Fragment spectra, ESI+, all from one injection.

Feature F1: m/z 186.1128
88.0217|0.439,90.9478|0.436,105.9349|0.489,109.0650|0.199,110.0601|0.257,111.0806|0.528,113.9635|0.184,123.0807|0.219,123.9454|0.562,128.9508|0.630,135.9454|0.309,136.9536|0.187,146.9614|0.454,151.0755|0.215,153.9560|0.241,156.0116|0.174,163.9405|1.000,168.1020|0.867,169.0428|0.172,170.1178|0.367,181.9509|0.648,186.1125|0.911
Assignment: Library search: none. No formula scored well. Retention time: 145 s.

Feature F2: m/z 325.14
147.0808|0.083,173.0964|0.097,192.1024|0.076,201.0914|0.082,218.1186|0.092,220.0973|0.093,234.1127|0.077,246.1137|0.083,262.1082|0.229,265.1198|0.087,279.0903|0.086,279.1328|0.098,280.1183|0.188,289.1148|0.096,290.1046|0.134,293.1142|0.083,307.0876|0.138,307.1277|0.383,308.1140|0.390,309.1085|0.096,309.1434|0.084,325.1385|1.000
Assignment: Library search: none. No formula scored well. Retention time: 134 s.

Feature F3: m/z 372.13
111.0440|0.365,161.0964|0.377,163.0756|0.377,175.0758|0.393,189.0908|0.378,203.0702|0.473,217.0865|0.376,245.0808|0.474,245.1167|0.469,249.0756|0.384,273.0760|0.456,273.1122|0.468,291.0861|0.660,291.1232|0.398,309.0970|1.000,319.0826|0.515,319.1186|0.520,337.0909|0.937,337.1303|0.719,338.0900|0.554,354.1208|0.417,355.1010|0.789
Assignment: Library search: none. No formula scored well. Retention time: 142 s.

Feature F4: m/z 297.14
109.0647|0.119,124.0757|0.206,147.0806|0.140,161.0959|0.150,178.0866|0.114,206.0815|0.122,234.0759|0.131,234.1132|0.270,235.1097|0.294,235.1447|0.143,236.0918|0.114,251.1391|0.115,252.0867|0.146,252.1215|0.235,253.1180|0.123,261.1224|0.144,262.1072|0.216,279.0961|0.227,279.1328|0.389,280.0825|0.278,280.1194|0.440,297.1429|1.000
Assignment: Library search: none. No formula scored well. Retention time: 142 s.

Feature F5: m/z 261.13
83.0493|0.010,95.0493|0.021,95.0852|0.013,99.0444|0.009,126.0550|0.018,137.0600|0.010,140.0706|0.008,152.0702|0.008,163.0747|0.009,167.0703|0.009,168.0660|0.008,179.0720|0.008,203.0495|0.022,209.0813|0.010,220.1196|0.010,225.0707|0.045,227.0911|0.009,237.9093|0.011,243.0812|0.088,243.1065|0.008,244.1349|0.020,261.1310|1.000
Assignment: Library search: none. No formula scored well. Retention time: 139 s.

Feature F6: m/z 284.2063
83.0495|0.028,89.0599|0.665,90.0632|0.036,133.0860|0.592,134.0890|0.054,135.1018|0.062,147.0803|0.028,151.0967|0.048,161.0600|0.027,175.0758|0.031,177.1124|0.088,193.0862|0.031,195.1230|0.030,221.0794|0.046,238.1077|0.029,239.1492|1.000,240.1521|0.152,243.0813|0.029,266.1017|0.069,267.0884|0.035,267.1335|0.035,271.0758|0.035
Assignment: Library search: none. No formula scored well. Small ions: 135.1018 C6H15O3+. Retention time: 145 s.

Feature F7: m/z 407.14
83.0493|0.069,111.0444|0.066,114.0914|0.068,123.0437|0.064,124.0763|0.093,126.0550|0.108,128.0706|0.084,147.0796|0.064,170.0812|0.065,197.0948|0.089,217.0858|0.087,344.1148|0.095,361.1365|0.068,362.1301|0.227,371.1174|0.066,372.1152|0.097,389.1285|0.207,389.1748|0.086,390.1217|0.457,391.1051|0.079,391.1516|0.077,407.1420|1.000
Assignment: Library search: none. No formula scored well. Retention time: 141 s.

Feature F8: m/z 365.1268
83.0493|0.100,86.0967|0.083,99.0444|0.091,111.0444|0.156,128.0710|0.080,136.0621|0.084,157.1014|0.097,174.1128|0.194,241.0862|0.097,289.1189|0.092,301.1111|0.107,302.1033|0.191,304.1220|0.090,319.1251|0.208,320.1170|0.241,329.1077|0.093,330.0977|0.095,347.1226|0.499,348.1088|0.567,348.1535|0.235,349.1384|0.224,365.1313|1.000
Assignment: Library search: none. No formula scored well. Small ions: 157.1014 C12H13+, 86.0967 C5H12N+. Retention time: 133 s.

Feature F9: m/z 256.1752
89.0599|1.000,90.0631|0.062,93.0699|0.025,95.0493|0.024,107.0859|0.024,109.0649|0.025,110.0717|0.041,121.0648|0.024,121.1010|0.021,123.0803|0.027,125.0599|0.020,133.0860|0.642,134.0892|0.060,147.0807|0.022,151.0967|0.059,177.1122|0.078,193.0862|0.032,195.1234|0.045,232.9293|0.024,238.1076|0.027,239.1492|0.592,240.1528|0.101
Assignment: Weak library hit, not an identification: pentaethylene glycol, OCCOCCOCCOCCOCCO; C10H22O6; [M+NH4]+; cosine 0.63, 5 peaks. No formula scored well. Retention time: 146 s.

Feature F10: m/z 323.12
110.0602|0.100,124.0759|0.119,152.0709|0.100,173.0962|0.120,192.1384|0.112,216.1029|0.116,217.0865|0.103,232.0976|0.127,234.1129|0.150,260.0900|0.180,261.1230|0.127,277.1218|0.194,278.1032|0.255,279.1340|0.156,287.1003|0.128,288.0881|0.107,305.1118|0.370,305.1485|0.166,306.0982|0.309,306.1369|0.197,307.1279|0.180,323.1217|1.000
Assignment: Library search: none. No formula scored well. Retention time: 145 s.

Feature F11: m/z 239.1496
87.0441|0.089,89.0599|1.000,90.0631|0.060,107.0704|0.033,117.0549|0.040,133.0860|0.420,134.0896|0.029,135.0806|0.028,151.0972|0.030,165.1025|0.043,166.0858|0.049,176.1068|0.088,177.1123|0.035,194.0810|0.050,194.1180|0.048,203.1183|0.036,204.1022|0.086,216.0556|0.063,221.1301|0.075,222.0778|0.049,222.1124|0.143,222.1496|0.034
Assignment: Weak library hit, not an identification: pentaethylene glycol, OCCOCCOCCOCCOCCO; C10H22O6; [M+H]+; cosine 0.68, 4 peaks. No formula scored well. Small ions: 89.0599 C4H9O2+. Commonly read as 89.0599 (polyethylene glycol unit), though other structures fit. Retention time: 141 s.

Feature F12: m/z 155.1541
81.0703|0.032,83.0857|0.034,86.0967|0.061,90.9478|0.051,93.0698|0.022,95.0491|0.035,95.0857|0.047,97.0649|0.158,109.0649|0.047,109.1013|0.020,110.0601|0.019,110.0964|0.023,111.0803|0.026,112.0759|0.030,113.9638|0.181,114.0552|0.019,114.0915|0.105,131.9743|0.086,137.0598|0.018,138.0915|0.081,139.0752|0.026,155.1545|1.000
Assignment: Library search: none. No formula scored well. Small ions: 110.0964 C7H12N+, 109.1013 C8H13+, 95.0857 C7H11+, 86.0967 C5H12N+, 83.0857 C6H11+, 81.0703 C6H9+. Commonly read as 86.0967 (leucine or isoleucine immonium), though other structures fit. Retention time: 144 s.

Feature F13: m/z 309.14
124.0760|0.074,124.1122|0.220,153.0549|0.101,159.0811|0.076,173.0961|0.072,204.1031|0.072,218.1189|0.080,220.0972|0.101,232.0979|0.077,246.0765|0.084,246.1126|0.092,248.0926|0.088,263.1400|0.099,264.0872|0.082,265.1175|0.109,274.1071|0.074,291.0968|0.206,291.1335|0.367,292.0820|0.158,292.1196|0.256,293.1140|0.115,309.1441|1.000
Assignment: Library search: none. No formula scored well. Small ions: 124.1122 C8H14N+. Retention time: 142 s.

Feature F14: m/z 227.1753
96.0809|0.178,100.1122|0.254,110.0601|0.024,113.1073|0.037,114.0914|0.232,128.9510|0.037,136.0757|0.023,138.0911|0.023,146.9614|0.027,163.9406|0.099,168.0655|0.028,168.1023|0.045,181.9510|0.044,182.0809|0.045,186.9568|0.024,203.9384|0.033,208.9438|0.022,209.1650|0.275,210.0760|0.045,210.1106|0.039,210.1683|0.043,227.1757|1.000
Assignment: Possibly a dimer of the ion at 114.0914. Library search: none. No formula scored well. Small ions: 113.1073 C6H13N2+, 100.1122 C6H14N+, 96.0809 C6H10N+. Retention time: 132 s.

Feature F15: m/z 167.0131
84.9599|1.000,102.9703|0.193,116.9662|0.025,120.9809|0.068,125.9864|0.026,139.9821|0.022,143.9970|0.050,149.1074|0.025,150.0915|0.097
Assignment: Reads as inorganic or metal-containing ion. Retention time: 145 s.

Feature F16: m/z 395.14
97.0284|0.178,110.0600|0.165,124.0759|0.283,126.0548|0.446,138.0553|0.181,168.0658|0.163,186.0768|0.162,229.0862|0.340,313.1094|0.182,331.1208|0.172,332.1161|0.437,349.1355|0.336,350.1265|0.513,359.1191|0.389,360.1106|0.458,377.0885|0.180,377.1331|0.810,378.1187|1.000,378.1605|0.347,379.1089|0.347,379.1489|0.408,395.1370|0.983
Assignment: Reads as calcium adduct ion (CaC13H29N3O6S+). This scan alone may not settle the call. Retention time: 142 s.

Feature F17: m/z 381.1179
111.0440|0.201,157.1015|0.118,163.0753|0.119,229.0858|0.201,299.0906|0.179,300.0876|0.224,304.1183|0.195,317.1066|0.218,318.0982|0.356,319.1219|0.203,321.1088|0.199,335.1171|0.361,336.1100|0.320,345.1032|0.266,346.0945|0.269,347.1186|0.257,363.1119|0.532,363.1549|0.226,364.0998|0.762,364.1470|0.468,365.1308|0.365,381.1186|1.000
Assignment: Reads as metal adduct ion. Retention time: 145 s.

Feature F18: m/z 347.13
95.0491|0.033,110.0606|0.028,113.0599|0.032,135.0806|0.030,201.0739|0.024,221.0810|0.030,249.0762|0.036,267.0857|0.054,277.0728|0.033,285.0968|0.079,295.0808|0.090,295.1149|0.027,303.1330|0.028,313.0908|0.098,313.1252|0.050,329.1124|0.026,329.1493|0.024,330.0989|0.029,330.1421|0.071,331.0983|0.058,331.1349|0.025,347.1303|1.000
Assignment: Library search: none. No formula scored well. Retention time: 135 s.

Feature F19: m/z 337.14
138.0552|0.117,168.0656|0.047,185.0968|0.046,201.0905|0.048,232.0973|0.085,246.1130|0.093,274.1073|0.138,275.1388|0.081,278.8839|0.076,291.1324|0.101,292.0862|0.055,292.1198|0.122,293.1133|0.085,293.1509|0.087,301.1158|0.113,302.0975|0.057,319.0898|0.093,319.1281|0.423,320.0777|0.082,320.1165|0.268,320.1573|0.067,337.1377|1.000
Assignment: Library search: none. No formula scored well. Retention time: 140 s.

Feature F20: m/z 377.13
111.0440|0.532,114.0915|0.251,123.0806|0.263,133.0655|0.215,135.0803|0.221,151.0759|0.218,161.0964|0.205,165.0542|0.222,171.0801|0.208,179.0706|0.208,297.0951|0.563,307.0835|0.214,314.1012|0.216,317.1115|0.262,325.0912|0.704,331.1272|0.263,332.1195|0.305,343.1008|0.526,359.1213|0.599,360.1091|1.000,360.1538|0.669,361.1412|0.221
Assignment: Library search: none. No formula scored well. Retention time: 140 s.

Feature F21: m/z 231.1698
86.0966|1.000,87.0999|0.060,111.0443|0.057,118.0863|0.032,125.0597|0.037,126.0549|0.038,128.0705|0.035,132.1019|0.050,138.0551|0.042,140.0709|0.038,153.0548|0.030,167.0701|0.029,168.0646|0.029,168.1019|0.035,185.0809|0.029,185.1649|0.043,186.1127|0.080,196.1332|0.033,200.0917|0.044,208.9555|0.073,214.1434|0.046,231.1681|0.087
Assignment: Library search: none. No formula scored well. Small ions: 86.0966 C5H12N+. Commonly read as 86.0966 (leucine or isoleucine immonium), though other structures fit. Retention time: 143 s.

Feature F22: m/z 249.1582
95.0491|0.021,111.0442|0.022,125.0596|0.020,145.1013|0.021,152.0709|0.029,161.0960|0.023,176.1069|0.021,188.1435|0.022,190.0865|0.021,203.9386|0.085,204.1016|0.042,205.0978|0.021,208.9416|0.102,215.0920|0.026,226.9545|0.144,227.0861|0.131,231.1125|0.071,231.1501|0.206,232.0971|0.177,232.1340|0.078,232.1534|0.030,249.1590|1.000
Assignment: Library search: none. No formula scored well. Small ions: 145.1013 C11H13+. Retention time: 137 s.

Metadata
Source given for the study: environmental samples
Acquired on: Q Exactive
Study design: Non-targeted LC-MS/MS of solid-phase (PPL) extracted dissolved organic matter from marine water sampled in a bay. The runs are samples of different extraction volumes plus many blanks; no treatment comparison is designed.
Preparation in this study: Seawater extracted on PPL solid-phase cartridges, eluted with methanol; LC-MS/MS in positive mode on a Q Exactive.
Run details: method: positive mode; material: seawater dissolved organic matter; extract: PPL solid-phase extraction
Dataset: Marine DOM Hawaii K-Bay Survey
MassIVE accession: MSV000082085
